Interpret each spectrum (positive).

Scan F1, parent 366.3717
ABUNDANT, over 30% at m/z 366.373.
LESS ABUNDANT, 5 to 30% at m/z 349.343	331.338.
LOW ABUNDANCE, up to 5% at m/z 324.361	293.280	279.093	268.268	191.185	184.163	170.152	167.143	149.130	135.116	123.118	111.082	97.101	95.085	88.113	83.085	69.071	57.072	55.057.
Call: Ion formula C24H48NO+; adduct and structure open. RT = 5.3 min

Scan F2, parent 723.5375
ABUNDANT, over 30% at m/z 723.537 [C39H77N2NaO6P+ precursor].
LESS ABUNDANT, 5 to 30% at m/z 664.464 [C36H68NNaO6P+]	540.471.
LOW ABUNDANCE, up to 5% at m/z 518.491	500.480	146.982.
Call: Tentatively the lipid SM 34:2;O2 (C39H77N2O6P, [M+Na]+). RT = 5.4 min

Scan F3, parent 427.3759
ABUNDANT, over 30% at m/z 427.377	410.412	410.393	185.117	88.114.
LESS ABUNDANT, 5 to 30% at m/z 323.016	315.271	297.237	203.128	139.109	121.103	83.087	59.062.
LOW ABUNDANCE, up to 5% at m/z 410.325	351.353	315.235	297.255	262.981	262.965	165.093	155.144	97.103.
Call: Ion formula C26H51O4+; adduct and structure open. This scan alone may not settle the call. RT = 5.5 min

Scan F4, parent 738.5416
ABUNDANT, over 30% at m/z 738.541 [C42H77NO7P+ precursor].
LESS ABUNDANT, 5 to 30% at m/z 703.580	597.483	184.073 [C5H15NO4P+].
LOW ABUNDANCE, up to 5% at m/z 725.557	721.552	704.565	703.555	685.544	679.475	555.486	515.505	413.264	313.276	311.257	125.002	118.125.
Call: C42H77NO7P+; most likely C42H76NO7P as [M+H]+. No structure assigned. RT = 5.9 min

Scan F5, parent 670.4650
ABUNDANT, over 30% at m/z 670.464 [C40H64NO7+ precursor]	653.437 [C40H61O7+].
LESS ABUNDANT, 5 to 30% at m/z 119.086 [C9H11+].
LOW ABUNDANCE, up to 5% at m/z 635.420	533.345	519.367	517.350	385.291.
Call: C40H64NO7+; most likely C40H60O7 as [M+NH4]+. No structure assigned. RT = 5.3 min.
Structure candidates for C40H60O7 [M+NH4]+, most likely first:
  CCCCCCCCCCCCCCCCCC(=O)OCC(O)C1OC(c2ccc(C)cc2)OC2COC(c3ccc(C)cc3)OC21: 0.30
  CCCCCCCCCCCCCCCCCC(=O)OCC(O)C1OC(c2ccc(C)c(C)c2)OC2COC(c3ccccc3)OC21 (in silico): 0.03
  CCCCCCCCCCCCCCCC(=O)OCC(O)C1OC(c2ccc(CC)cc2)OC2COC(c3ccc(CC)cc3)OC21 (in silico): 0.03
  none of these: 0.64

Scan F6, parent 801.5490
ABUNDANT, over 30% at m/z 801.547 [C48H73N4O6+ precursor]	219.173.
LESS ABUNDANT, 5 to 30% at m/z 784.524 [C48H70N3O6+].
LOW ABUNDANCE, up to 5% at m/z 798.988	728.461 [C44H62N3O6+]	203.143 [C14H19O+].
Call: [M+NH4]+ of C48H69N3O6; best candidate, uncertain: Irganox 3114, CC(C)(C)c1cc(Cn2c(=O)n(Cc3cc(C(C)(C)C)c(O)c(C(C)(C)C)c3)c(=O)n(Cc3cc(C(C)(C)C)c(O)c(C(C)(C)C)c3)c2=O)cc(C(C)(C)C)c1O. Likely class: Benzene and substituted derivatives. RT = 5.7 min.
Structure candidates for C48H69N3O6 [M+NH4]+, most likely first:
  Irganox 3114, CC(C)(C)c1cc(Cn2c(=O)n(Cc3cc(C(C)(C)C)c(O)c(C(C)(C)C)c3)c(=O)n(Cc3cc(C(C)(C)C)c(O)c(C(C)(C)C)c3)c2=O)cc(C(C)(C)C)c1O: 0.66
  none of these: 0.34

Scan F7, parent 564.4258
ABUNDANT, over 30% at m/z 564.432 [C30H62NO6S+ precursor]	547.399 [C30H59O6S+]	379.208	361.207	193.016 [C6H9O5S+]	120.996 [C3H5O3S+].
LESS ABUNDANT, 5 to 30% at m/z 547.372	491.405	462.411	445.383	445.355 [C25H49O6+]	417.335 [C27H45O3+]	379.310	379.227	365.289 [C19H41O6+]	289.185 [C15H29O3S+]	211.026 [C6H11O6S+]	133.085.
LOW ABUNDANCE, up to 5% at m/z 97.104	88.111	85.101 [C6H13+]	71.086 [C5H11+].
Call: Tentatively Propanoic acid, 3,3'-sulfonylbis-, didodecyl ester, CCCCCCCCCCCCOC(=O)CCS(=O)(=O)CCC(=O)OCCCCCCCCCCCC or a related isomer (C30H58O6S, [M+NH4]+). RT = 5.8 min.
Structure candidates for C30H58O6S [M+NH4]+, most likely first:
  Propanoic acid, 3,3'-sulfonylbis-, didodecyl ester, CCCCCCCCCCCCOC(=O)CCS(=O)(=O)CCC(=O)OCCCCCCCCCCCC: 0.57
  none of these: 0.43

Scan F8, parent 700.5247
ABUNDANT, over 30% at m/z 700.523 [C39H75NO7P+ precursor]	337.273 [C21H37O3+].
LESS ABUNDANT, 5 to 30% at m/z 559.506 [C37H67O3+]	364.260.
LOW ABUNDANCE, up to 5% at m/z 682.513	541.492	460.280 [C23H43NO6P+]	438.297	371.100	355.070	306.280	279.268 [C19H35O+]	266.283	263.236.
Call: Tentatively the lipid PE O-34:3 (C39H74NO7P, [M+H]+). RT = 6.8 min

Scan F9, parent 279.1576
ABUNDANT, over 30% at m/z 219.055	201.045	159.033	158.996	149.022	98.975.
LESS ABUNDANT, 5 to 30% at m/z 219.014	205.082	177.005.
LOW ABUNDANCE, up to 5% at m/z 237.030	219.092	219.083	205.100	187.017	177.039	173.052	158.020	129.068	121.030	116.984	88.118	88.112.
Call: Reads as calcium adduct ion (CaC10H27N2O4+). RT = 5.6 min

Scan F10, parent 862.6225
ABUNDANT, over 30% at m/z 862.619 [C46H88NO13+ precursor]	844.610 [C46H86NO12+]	520.507 [C34H66NO2+].
LESS ABUNDANT, 5 to 30% at m/z 804.544 [C42H78NO13+]	802.542	538.519 [C34H68NO3+]	502.498 [C34H64NO+]	264.269 [C18H34N+].
LOW ABUNDANCE, up to 5% at m/z 700.559	682.556	504.511	490.498	282.279	256.264	252.267	184.074.
Call: Tentatively the lipid Hex2Cer 34:1;O2 (C46H87NO13, [M+H]+). RT = 5.9 min

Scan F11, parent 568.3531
ABUNDANT, over 30% at m/z 551.327 [C34H48O4P+]	495.263 [C30H40O4P+]	439.202 [C26H32O4P+].
LESS ABUNDANT, 5 to 30% at m/z 568.353 [C34H51NO4P+ precursor]	383.141 [C22H24O4P+]	327.076 [C18H16O4P+].
Call: C34H51NO4P+; most likely C34H47O4P as [M+NH4]+. No structure assigned. RT = 5.6 min.
Structure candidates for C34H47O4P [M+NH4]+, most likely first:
  bis(2,4-ditert-butylphenyl) phenyl phosphate, CC(C)(C)c1ccc(OP(=O)(Oc2ccccc2)Oc2ccc(C(C)(C)C)cc2C(C)(C)C)c(C(C)(C)C)c1: 0.22
  CC(C)(C)c1ccc(OP(=O)(Oc2ccc(C(C)(C)C)cc2)Oc2ccc(C(C)(C)C)cc2C(C)(C)C)cc1 (in silico): 0.12
  none of these: 0.66

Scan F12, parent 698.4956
ABUNDANT, over 30% at m/z 698.497 [C42H68NO7+ precursor]	681.470 [C42H65O7+].
LESS ABUNDANT, 5 to 30% at m/z 119.086 [C9H11+].
LOW ABUNDANCE, up to 5% at m/z 561.380	547.398 [C33H55O6+]	413.326.
Call: Best ion formula, uncertain: C42H68NO7+. RT = 6.1 min.
Structure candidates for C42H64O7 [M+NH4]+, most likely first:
  CCCCCCCCCCCCCCCCCC(=O)OCC(O)C1OC(c2ccc(C)c(C)c2)OC2COC(c3ccc(C)c(C)c3)OC21: 0.14
  none of these: 0.86

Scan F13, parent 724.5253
ABUNDANT, over 30% at m/z 724.525 [C41H75NO7P+ precursor]	364.262	361.274 [C23H37O3+].
LESS ABUNDANT, 5 to 30% at m/z 583.508 [C39H67O3+]	484.282 [C25H43NO6P+].
LOW ABUNDANCE, up to 5% at m/z 722.213	706.516 [C41H73NO6P+]	438.299	330.280	287.237	279.268 [C19H35O+]	269.227 [C20H29+]	266.284 [C18H36N+]	203.180 [C15H23+]	171.116	133.101	131.086	129.055	121.101	119.086.
Call: Tentatively the lipid PE O-36:5 (C41H74NO7P, [M+H]+). RT = 6.7 min

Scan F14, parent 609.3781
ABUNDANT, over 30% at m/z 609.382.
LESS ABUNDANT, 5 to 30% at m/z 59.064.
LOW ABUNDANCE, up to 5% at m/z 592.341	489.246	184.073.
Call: Best ion formula, uncertain: C36H54N2O4P+. This ion alone may not settle the call. RT = 5.6 min

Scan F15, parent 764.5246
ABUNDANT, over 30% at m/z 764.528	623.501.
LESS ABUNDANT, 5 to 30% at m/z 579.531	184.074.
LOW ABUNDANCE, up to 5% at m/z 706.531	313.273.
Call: Ion formula C43H75NO8P+; adduct and structure open. RT = 6.3 min

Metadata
Study design: Lipidomics of retinal exudates in Coats disease, comparing subretinal fluid and cyst/blood-derived material with plasma from patients and a control. Pooled plasma, lipid standards and experiment pools serve as quality and reference samples.
Run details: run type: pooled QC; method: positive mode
Study: Metabolomics Workbench ST000669 - GNPS - Characterization of Retinal Exudates in Coats Disease - lipid profile
Repository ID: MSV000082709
